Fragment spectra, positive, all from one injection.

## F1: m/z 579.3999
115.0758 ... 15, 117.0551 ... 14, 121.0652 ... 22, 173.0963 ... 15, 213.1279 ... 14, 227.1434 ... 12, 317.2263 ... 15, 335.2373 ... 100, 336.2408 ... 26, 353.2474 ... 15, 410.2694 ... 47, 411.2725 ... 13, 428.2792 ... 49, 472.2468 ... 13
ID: Ion formula C32H55N2O7+; adduct and structure open. This ion alone may not settle the call. Estimated probability 0.91. It comes off at 10.5 min.
Peak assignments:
115.0758 = C6H11O2+
117.0551 = C5H9O3+
121.0652 = C8H9O+
173.0963 = C12H13O+
213.1279 = C15H17O+
227.1434 = C16H19O+
317.2263 = C24H29+
410.2694 = C23H38O6+•
428.2792 = C23H40O7+•

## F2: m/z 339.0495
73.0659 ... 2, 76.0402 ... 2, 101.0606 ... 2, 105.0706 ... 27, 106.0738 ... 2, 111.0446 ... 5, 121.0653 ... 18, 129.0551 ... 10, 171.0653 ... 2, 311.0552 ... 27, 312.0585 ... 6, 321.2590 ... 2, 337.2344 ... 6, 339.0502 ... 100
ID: Ion formula probably C18H11O7+. Possibly formed in the source. It comes off at 10.5 min.

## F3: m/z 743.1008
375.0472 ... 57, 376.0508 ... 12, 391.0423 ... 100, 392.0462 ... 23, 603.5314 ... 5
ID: Formula candidates: C33H28O18P+ (88% of fragment height). It comes off at 10.5 min.

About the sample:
Sample origin: Fusarium fujikuroi
MS platform: Q Exactive
Run details: treatment: conditioned medium of R. solanacearum ΔrmyA mutant (no ralsolamycin); material: culture extract; medium: low-nitrogen ICI medium (6 mM NH4NO3)
Study: Fusarium
Repository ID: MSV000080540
